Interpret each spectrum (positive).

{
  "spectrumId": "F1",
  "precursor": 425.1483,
  "peak_list": [[86.0966, 156, "C5H12N+"], [91.0545, 207, "C7H7+"], [106.0646, 715, "C7H8N+"], [114.0363, 228, "C5H8NS+"], [118.0658, 376, "C8H8N+"], [120.0825, 271], [146.0598, 378, "C9H8NO+"], [150.0772, 713], [160.0425, 771, "C6H10NO2S+"], [164.0706, 152, "C9H10NO2+"], [173.0718, 220], [174.0540, 181, "C10H8NO2+"], [178.0882, 207], [191.0797, 241], [201.0644, 252], [203.0821, 450, "C11H11N2O2+"], [207.1128, 162, "C11H15N2O2+"], [213.0663, 190], [213.1265, 147, "C15H17O+"], [221.0933, 491, "C14H11N3+•"], [234.1470, 999], [249.0853, 224, "C12H13N2O4+"], [259.0731, 446, "C10H15N2O4S+"], [266.1126, 245, "C12H16N3O4+"], [287.0833, 160, "C15H15N2O2S+"], [289.0912, 160, "C13H13N4O4+"], [333.0929, 218], [410.1805, 201]]
}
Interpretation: C18H25N4O6S+; most likely C18H24N4O6S as [M+H]+. No structure assigned. Estimated probability 0.84. It comes off at 1.8 min.
Chance of each structure for C18H24N4O6S [M+H]+: 20% CC1(C)SC(C(NC(=O)C(N)c2ccccc2)C(=O)NCC(=O)O)NC1C(=O)O (in silico) | 80% none of these

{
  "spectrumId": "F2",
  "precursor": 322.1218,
  "peak_list": [[79.0539, 102, "C6H7+"], [96.0705, 106], [106.0642, 999, "C7H8N+"], [108.0482, 90, "C3H10NOS+"], [113.0302, 104], [114.0361, 416, "C5H8NS+"], [115.0372, 78], [118.0647, 124, "C8H8N+"], [126.0364, 102, "C6H8NS+"], [127.0451, 87], [128.0522, 303, "C6H10NS+"], [131.0676, 79], [141.0477, 165, "C6H9N2S+"], [145.0763, 81, "C9H9N2+"], [145.0975, 93, "C6H13N2O2+"], [146.0610, 168], [159.0597, 121], [160.0382, 138, "C9H6NO2+"], [162.0380, 639], [165.0612, 89], [169.0429, 138, "C7H9N2OS+"], [173.0762, 76], [175.0893, 90, "C7H15N2OS+"], [187.0601, 93], [189.0682, 108, "C7H13N2O2S+"], [202.0678, 100, "C12H12NS+"], [287.0815, 79], [305.0952, 91, "C15H17N2O3S+"]]
}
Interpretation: C15H20N3O3S+; most likely C15H19N3O3S as [M+H]+. No structure assigned. Estimated probability 0.85. It comes off at 1.8 min.

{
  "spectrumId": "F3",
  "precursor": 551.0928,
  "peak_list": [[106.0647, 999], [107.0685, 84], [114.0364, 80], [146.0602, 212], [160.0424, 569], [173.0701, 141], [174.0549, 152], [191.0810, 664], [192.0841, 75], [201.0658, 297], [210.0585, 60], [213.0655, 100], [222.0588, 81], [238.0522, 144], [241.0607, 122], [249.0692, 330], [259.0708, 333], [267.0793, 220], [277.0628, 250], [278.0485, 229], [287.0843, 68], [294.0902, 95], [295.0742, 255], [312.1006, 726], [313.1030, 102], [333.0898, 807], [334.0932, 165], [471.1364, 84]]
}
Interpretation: Fragments with one fitting formula: 106.0647 C7H8N+. It comes off at 1.9 min.

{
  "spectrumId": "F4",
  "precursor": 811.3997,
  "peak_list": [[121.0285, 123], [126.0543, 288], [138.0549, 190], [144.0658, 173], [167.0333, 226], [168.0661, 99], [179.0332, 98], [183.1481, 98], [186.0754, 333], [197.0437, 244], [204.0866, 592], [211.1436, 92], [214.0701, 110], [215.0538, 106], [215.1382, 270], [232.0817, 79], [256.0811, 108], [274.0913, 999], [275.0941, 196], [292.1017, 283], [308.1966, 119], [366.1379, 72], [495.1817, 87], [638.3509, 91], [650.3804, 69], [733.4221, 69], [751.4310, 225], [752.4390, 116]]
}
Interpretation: Fragments with one fitting formula: 168.0661 C8H10NO3+, 144.0658 C6H10NO3+, 138.0549 C7H8NO2+. It comes off at 1.9 min.

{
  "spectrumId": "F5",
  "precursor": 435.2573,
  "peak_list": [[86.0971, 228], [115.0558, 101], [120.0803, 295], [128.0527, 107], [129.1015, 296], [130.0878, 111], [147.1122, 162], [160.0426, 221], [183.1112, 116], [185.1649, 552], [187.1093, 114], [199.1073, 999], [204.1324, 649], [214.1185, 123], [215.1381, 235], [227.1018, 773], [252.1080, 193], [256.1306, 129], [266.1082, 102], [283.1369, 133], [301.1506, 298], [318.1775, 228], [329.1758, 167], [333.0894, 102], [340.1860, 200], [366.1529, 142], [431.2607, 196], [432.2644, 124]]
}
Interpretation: Fragments with one fitting formula: 147.1122 C6H15N2O2+, 120.0803 C8H10N+, 86.0971 C5H12N+. Possible markers: 120.0803 (phenylalanine immonium), 86.0971 (leucine or isoleucine immonium). It comes off at 1.9 min.

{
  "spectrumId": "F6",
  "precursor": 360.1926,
  "peak_list": [[86.0975, 107], [103.0565, 131], [106.0647, 231, "C7H8N+"], [110.0709, 96, "C5H8N3+"], [114.0376, 143], [116.0695, 571, "C5H10NO2+"], [118.0648, 90, "C8H8N+"], [120.0802, 999, "C8H10N+"], [121.0821, 114], [132.0821, 86], [156.0771, 87, "C6H10N3O2+"], [159.0921, 96, "C10H11N2+"], [160.0407, 241], [163.1114, 93, "C11H15O+"], [173.0683, 100], [174.0401, 94], [181.0943, 77], [201.1348, 86], [213.1232, 731, "C10H17N2O3+"], [217.1331, 214, "C13H17N2O+"], [229.1538, 295, "C11H21N2O3+"], [230.1612, 80], [235.1523, 106], [244.1085, 78, "C13H14N3O2+"], [245.1262, 84], [255.1429, 80], [263.1391, 154, "C14H19N2O3+"], [272.1613, 81, "C12H22N3O4+"]]
}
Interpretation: Ion formula probably C19H26N3O4+. A better scan would help confirm this. Estimated probability 0.74. It comes off at 1.9 min.
Chance of each structure for C19H25N3O4 [M+H]+: 23% Phe-Pro-Pro, NC(Cc1ccccc1)C(=O)N1CCCC1C(=O)N1CCCC1C(=O)O | 6% Pro-Phe-Pro, O=C(NC(Cc1ccccc1)C(=O)N1CCCC1C(=O)O)C1CCCN1 | 71% none of these

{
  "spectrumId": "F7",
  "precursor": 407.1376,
  "peak_list": [[84.0442, 115, "C4H6NO+"], [106.0648, 958, "C7H8N+"], [112.0748, 515, "C6H10NO+"], [114.0371, 156, "C5H8NS+"], [122.0258, 125], [128.0528, 110, "C6H10NS+"], [130.0523, 100], [132.0789, 132], [139.1111, 945, "C9H15O+"], [140.0714, 562, "C7H10NO2+"], [140.1156, 137], [148.0749, 97, "C9H10NO+"], [157.0728, 103], [158.0813, 259, "C7H12NO3+"], [159.0845, 106], [160.0414, 364], [163.0865, 453, "C9H11N2O+"], [167.1056, 999, "C10H15O2+"], [168.0650, 230, "C8H10NO3+"], [174.0564, 281], [174.0916, 272, "C11H12NO+"], [176.1102, 112, "C8H18NOS+"], [183.1128, 92, "C9H15N2O2+"], [203.0837, 111, "C8H15N2O2S+"], [227.1118, 88], [232.1358, 124], [259.0753, 142, "C10H15N2O4S+"], [333.0930, 91]]
}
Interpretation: [M+H]+ of C18H22N4O5S; a weak lead is CC1(C)SC2C(NC(=O)C(NC(=O)CN)c3ccccc3)C(=O)N2C1C(=O)O or something close to it. Estimated probability 0.51. It comes off at 1.9 min.
Chance of each structure for C18H22N4O5S [M+H]+: 35% CC1(C)SC2C(NC(=O)C(NC(=O)CN)c3ccccc3)C(=O)N2C1C(=O)O | 10% CNC(=O)NC(C(=O)NC1C(=O)N2C1SC(C)(C)C2C(=O)O)c1ccccc1 | 3% CC1(C)SC2C(NC(=O)C(N)c3ccccc3)C(=O)N2C1C(=O)NCC(=O)O (in silico) | 52% none of these

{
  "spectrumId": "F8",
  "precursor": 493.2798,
  "peak_list": [[91.0528, 48], [98.0957, 47, "C6H12N+"], [100.0754, 69, "C5H10NO+"], [106.0640, 49, "C7H8N+"], [112.1129, 80], [119.0489, 201, "C8H7O+"], [120.0570, 96, "C8H8O+•"], [129.1362, 65], [136.0762, 66, "C8H10NO+"], [155.1184, 354, "C8H15N2O+"], [160.0425, 83], [201.0630, 48], [212.1739, 65], [213.1261, 73, "C15H17O+"], [214.1925, 101], [228.0779, 59], [229.2018, 334, "C11H25N4O+"], [251.0697, 260, "C16H11O3+"], [252.0716, 95], [265.0860, 746, "C17H13O3+"], [266.0882, 130], [322.1430, 97, "C20H20NO3+"], [348.1583, 55, "C22H22NO3+"], [419.1942, 90, "C25H27N2O4+"], [450.2399, 121, "C26H32N3O4+"], [464.2531, 134, "C27H34N3O4+"], [477.2513, 54, "C27H33N4O4+"], [493.2788, 999, "C28H37N4O4+ (precursor)"]]
}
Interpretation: [M+H]+ of C28H36N4O4; a weak lead is O=C1CC2NCCCNCCCCN(CCCN1)C(=O)C1c3c(cccc32)OC1c1ccc(O)cc1 or something close to it. Estimated probability 0.51. It comes off at 1.9 min.
Chance of each structure for C28H36N4O4 [M+H]+: 27% O=C1C2c3cc(ccc3OC2c2ccc(O)cc2)C2CC(O)=NCCCN1CCCCNCCCN2 | 15% O=C1CC2NCCCNCCCCN(CCCN1)C(=O)C=Cc1ccc(O)c(c1)Oc1ccc2cc1 | 14% O=C1CC2NCCCNCCCCN(CCCN1)C(=O)C1c3c(cccc32)OC1c1ccc(O)cc1 | 44% none of these

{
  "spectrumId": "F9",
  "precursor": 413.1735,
  "peak_list": [[86.0973, 78], [134.0598, 186, "C8H8NO+"], [137.0847, 75], [155.0831, 71], [160.0750, 72, "C10H10NO+"], [161.0811, 66, "C7H13O4+"], [162.0915, 583, "C10H12NO+"], [163.0933, 116], [174.0908, 478, "C11H12NO+"], [176.1069, 122, "C11H14NO+"], [184.0730, 141, "C9H12O4+•"], [188.1063, 177, "C12H14NO+"], [189.1145, 167, "C12H15NO+•"], [190.0838, 78], [190.1221, 243, "C12H16NO+"], [201.1153, 142, "C13H15NO+•"], [202.1221, 564, "C13H16NO+"], [203.1262, 149], [204.1019, 202, "C12H14NO2+"], [204.1379, 716, "C13H18NO+"], [205.1438, 117], [214.1211, 93], [220.1311, 97], [232.1323, 804, "C14H18NO2+"], [233.1333, 109], [250.1429, 999, "C14H20NO3+"], [251.1468, 215], [399.1194, 83]]
}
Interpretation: Ion formula probably C19H29N2O6S+. A better scan would help confirm this. Estimated probability 0.78. It comes off at 1.9 min.

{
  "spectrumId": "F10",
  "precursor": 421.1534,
  "peak_list": [[106.0649, 999, "C7H8N+"], [107.0672, 77], [114.0003, 62, "C4H4NOS+"], [114.0365, 49, "C5H8NS+"], [123.0793, 18], [136.0735, 13], [137.0718, 14], [146.0604, 28], [147.0242, 16], [160.0429, 201, "C6H10NO2S+"], [161.0469, 28], [162.0375, 18], [164.0524, 46, "C9H10NS+"], [165.0645, 21], [174.0550, 167, "C10H8NO2+"], [175.0565, 13], [177.1019, 252, "C10H13N2O+"], [178.1055, 28], [189.0686, 25], [192.0471, 218, "C10H10NOS+"], [193.0535, 27], [194.0420, 15], [205.0972, 24], [211.0717, 38], [230.1548, 15], [259.0899, 17], [305.0934, 13], [350.1153, 64, "C16H20N3O4S+"]]
}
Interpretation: [M+H]+ of C19H24N4O5S; a weak lead is CC(N)C(=O)NC(C(=O)NC1C(=O)N2C1SC(C)(C)C2C(=O)O)c1ccccc1 or something close to it. Class: Peptidomimetics. Estimated probability 0.62. It comes off at 2.0 min.
Chance of each structure for C19H24N4O5S [M+H]+: 62% CC(N)C(=O)NC(C(=O)NC1C(=O)N2C1SC(C)(C)C2C(=O)O)c1ccccc1 | 38% none of these

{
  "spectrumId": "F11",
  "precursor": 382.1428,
  "peak_list": [[106.0648, 855, "C7H8N+"], [110.0696, 169], [114.0356, 463], [118.0648, 290, "C8H8N+"], [127.0488, 200], [130.0650, 235, "C9H8N+"], [145.0752, 183, "C9H9N2+"], [146.0594, 231, "C9H8NO+"], [157.0716, 171], [159.0921, 274, "C10H11N2+"], [160.0419, 999, "C6H10NO2S+"], [172.0393, 169], [173.0691, 282], [175.0764, 157], [178.0853, 692, "C10H12NO2+"], [187.0504, 342, "C10H7N2O2+"], [200.0351, 288], [201.0668, 531], [206.0815, 208, "C11H12NO3+"], [213.0652, 371, "C12H9N2O2+"], [217.1001, 210, "C9H17N2O2S+"], [233.0881, 292], [243.0828, 167, "C15H15OS+"], [247.0727, 270, "C15H9N3O+•"], [259.0735, 247, "C10H15N2O4S+"], [285.1251, 196, "C13H21N2O3S+"], [299.1395, 212, "C17H19N2O3+"], [333.0888, 391, "C16H17N2O4S+"]]
}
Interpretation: C17H24N3O5S+; most likely C17H23N3O5S as [M+H]+. No structure assigned. Class: Carboxylic acids and derivatives. A better scan would help confirm this. Estimated probability 0.79. It comes off at 2.0 min.

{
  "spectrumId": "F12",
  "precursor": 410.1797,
  "peak_list": [[109.1012, 43, "C8H13+"], [120.0784, 49], [136.0780, 48], [160.0417, 108], [172.0748, 56, "C11H10NO+"], [173.0829, 154, "C11H11NO+•"], [174.0862, 50], [180.1014, 136, "C10H14NO2+"], [186.0926, 120], [187.0988, 87], [188.1072, 268, "C12H14NO+"], [190.0873, 117], [192.1391, 50], [201.1146, 999, "C13H15NO+•"], [202.1167, 145], [205.1088, 103, "C12H15NO2+•"], [206.1176, 57, "C12H16NO2+"], [215.1312, 48], [216.1039, 63], [216.1374, 821, "C14H18NO+"], [217.1422, 191], [218.1190, 81], [220.1319, 57, "C13H18NO2+"], [229.1514, 68], [234.1491, 221, "C14H20NO2+"], [235.1526, 78], [236.1638, 82, "C14H22NO2+"], [259.0733, 43]]
}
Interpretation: Ion formula probably C20H28NO8+. A better scan would help confirm this. Estimated probability 0.71. It comes off at 2.0 min.

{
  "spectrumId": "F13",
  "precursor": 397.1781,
  "peak_list": [[105.0324, 79, "C7H5O+"], [114.0375, 142, "C5H8NS+"], [120.0817, 161], [128.0543, 217], [133.0302, 87], [137.0820, 82], [142.0325, 80, "C6H8NOS+"], [143.1175, 102, "C7H15N2O+"], [147.1031, 75], [147.1171, 91, "C11H15+"], [148.0753, 200, "C9H10NO+"], [149.0616, 62], [160.0429, 323, "C6H10NO2S+"], [162.0451, 76], [174.0627, 92], [176.1082, 147], [187.1032, 62], [192.1375, 178, "C12H18NO+"], [193.1214, 106, "C12H17O2+"], [194.1263, 75], [201.1185, 87], [204.1089, 61], [216.1368, 145, "C14H18NO+"], [219.1190, 67, "C14H19S+"], [223.1441, 67, "C12H19N2O2+"], [234.1488, 999, "C14H20NO2+"], [235.1492, 79], [267.0737, 87]]
}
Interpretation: C19H29N2O5S+; most likely C19H28N2O5S as [M+H]+. No structure assigned. A better scan would help confirm this. Estimated probability 0.72. It comes off at 2.0 min.
Chance of each structure for C19H28N2O5S [M+H]+: 6% CSCCC(NC(=O)C(Cc1ccccc1)NC(=O)OC(C)(C)C)C(=O)O | 4% CC(=O)NC(CSC(CC(=O)NCCCCCO)c1ccccc1)C(=O)O (in silico) | 90% none of these

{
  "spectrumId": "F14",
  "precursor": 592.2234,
  "peak_list": [[123.1169, 113, "C9H15+"], [126.0224, 146, "C2H8NO3S+"], [160.0428, 999, "C6H10NO2S+"], [161.0461, 107], [162.0403, 62], [185.1308, 59], [191.0811, 147], [194.1133, 49], [208.0631, 130, "C7H14NO4S+"], [209.1317, 397, "C16H17+"], [210.1378, 63], [211.1491, 64], [215.1444, 73], [227.1411, 69], [235.1474, 61, "C18H19+"], [243.1758, 59], [333.2215, 104, "C24H29O+"], [335.2362, 326, "C24H31O+"], [336.2438, 69], [351.2269, 84], [353.2456, 137, "C24H33O2+"], [378.1783, 71], [458.2371, 79], [460.2513, 175, "C22H38NO9+"], [461.2498, 81], [476.2467, 100], [478.2603, 381], [479.2632, 100]]
}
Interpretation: Ion formula probably C26H42NO10S2+. Class: Steroids and steroid derivatives. A better scan would help confirm this. Estimated probability 0.89. It comes off at 2.0 min.

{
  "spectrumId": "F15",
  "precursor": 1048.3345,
  "peak_list": [[160.0424, 999, "C6H10NO2S+"], [161.0456, 100], [161.0940, 64], [162.0438, 62], [191.0833, 259], [203.2166, 76], [215.1361, 65], [227.1821, 76, "C14H27S+"], [292.0992, 72], [299.1544, 77], [319.2362, 86], [326.2096, 82], [337.2539, 136], [350.1151, 596], [351.1213, 122], [377.2335, 65], [454.1261, 89], [460.2386, 89], [461.2583, 98], [462.2625, 232], [463.2482, 137], [463.2733, 112], [478.2634, 213], [480.2780, 120], [481.2855, 67], [496.2665, 96], [498.2878, 271], [527.2281, 64]]
}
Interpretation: Likely CC1(C)SC(C(NC(=O)C(N)c2ccccc2)C(=O)NC(C(=O)NC(C(=O)NC(C(=O)NC2C(=O)N3C2SC(C)(C)C3C(=O)O)c2ccccc2)C2NC(C(=O)O)C(C)(C)S2)c2ccccc2)NC1C(=O)O or a close isomer (C48H57N9O12S3, [M+H]+). Class: Peptidomimetics. Estimated probability 0.70. It comes off at 2.0 min.
Chance of each structure for C48H57N9O12S3 [M+H]+: 70% CC1(C)SC(C(NC(=O)C(N)c2ccccc2)C(=O)NC(C(=O)NC(C(=O)NC(C(=O)NC2C(=O)N3C2SC(C)(C)C3C(=O)O)c2ccccc2)C2NC(C(=O)O)C(C)(C)S2)c2ccccc2)NC1C(=O)O | 30% none of these

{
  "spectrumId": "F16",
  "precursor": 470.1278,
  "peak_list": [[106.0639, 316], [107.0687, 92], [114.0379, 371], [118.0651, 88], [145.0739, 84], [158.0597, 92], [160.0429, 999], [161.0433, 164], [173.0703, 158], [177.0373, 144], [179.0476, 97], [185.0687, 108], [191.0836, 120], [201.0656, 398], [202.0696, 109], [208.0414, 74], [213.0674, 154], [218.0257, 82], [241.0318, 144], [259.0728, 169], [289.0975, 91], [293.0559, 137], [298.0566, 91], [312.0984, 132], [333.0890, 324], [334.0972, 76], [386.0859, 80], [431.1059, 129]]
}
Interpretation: Probably not a sample metabolite as such: calcium adduct ion, CaC15H27N4O9Na+. Estimated probability 0.53. It comes off at 2.1 min.

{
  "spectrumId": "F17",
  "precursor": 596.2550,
  "peak_list": [[126.0215, 318, "C2H8NO3S+"], [145.0999, 39], [157.1020, 46], [159.1162, 64, "C12H15+"], [185.1321, 84, "C14H17+"], [199.1478, 115, "C15H19+"], [208.0634, 191, "C7H14NO4S+"], [209.1320, 129, "C16H17+"], [211.1481, 58, "C16H19+"], [213.1627, 142, "C16H21+"], [223.1490, 41], [225.1619, 57], [227.1425, 259, "C16H19O+"], [227.1795, 94, "C17H23+"], [228.1480, 46], [229.1572, 56, "C16H21O+"], [241.1951, 80, "C18H25+"], [248.0960, 41, "C10H18NO4S+"], [309.2565, 39], [319.2411, 245, "C24H31+"], [320.2447, 69], [337.2519, 654, "C24H33O+"], [338.2552, 162], [352.1560, 39], [462.2661, 999], [463.2686, 300], [464.2657, 89], [480.2739, 84]]
}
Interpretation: [M+H]+ of C26H45NO10S2; a weak lead is 3-Sulfocholyltaurine, CC(CCC(=O)NCCS(=O)(=O)O)C1CCC2C3C(O)CC4CC(OS(=O)(=O)O)CCC4(C)C3CC(O)C12C or something close to it. Class: Steroids and steroid derivatives. Estimated probability 0.53. It comes off at 2.1 min.
Chance of each structure for C26H45NO10S2 [M+H]+: 40% 3-Sulfocholyltaurine, CC(CCC(=O)NCCS(=O)(=O)O)C1CCC2C3C(O)CC4CC(OS(=O)(=O)O)CCC4(C)C3CC(O)C12C | 13% CC(CCC(=O)NCCS(=O)(=O)O)C1CCC2C3C(OS(=O)(=O)O)CC4CC(O)CCC4(C)C3CC(O)C12C | 6% CC(CCC(=O)NCCS(=O)(=O)O)C1CCC2C3C(OS(=O)(=O)O)C(O)C4CC(O)CCC4(C)C3CCC12C | 41% none of these

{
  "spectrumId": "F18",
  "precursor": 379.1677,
  "peak_list": [[79.0509, 36], [88.0337, 35], [105.0715, 41], [110.0741, 42], [114.0367, 35], [134.0596, 43, "C8H8NO+"], [147.0430, 158, "C9H7O2+"], [147.1128, 41, "C6H15N2O2+"], [149.1342, 51], [155.0844, 41, "C12H11+"], [160.0449, 77], [172.0763, 40], [174.0904, 53, "C11H12NO+"], [175.1122, 49, "C12H15O+"], [187.1024, 40], [188.1073, 77, "C12H14NO+"], [193.1195, 55], [197.1359, 35], [201.1145, 87], [202.1227, 999, "C13H16NO+"], [203.1256, 114], [206.0681, 40], [216.1385, 179, "C14H18NO+"], [217.1429, 78], [218.1156, 53], [234.0960, 49], [235.1437, 53, "C13H19N2O2+"], [248.1448, 36]]
}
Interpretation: Ion formula probably C19H27N2O4S+. Estimated probability 0.66. It comes off at 2.2 min.
Chance of each structure for C19H26N2O4S [M+H]+: 12% CCC(C)C(C(=O)NC(CCSC)C(=O)O)N1Cc2ccccc2C1=O (in silico) | 88% none of these

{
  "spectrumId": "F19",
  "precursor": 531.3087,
  "peak_list": [[93.0693, 77, "C7H9+"], [95.0852, 91, "C7H11+"], [126.0221, 642, "C2H8NO3S+"], [131.0858, 72, "C10H11+"], [145.0995, 73], [147.1158, 86, "C11H15+"], [159.1155, 88], [175.1107, 135, "C12H15O+"], [185.1338, 95], [189.1292, 73], [213.1631, 80, "C16H21+"], [217.1595, 84, "C15H21O+"], [271.2043, 72, "C19H27O+"], [299.2354, 87, "C21H31O+"], [317.2426, 94, "C16H33N2O4+"], [323.2332, 107, "C18H31N2O3+"], [335.2359, 97], [351.2287, 75], [353.2452, 148], [357.2386, 146, "C18H33N2O5+"], [371.2567, 102, "C24H35O3+"], [387.2503, 999], [388.2539, 411], [389.2585, 95], [462.2606, 88], [478.2596, 78, "C26H40NO5S+"], [512.2662, 115], [513.2726, 89]]
}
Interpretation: Ion formula probably C26H47N2O7S+. This ion alone may not settle the call. Estimated probability 0.70. It comes off at 2.2 min.

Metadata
Organism: Mus musculus
Mass spectrometer: impact
Material: feces
Genotype: ApoE knockout
Dataset: ApoE-Knockout Mice Hypoxia Antibiotics
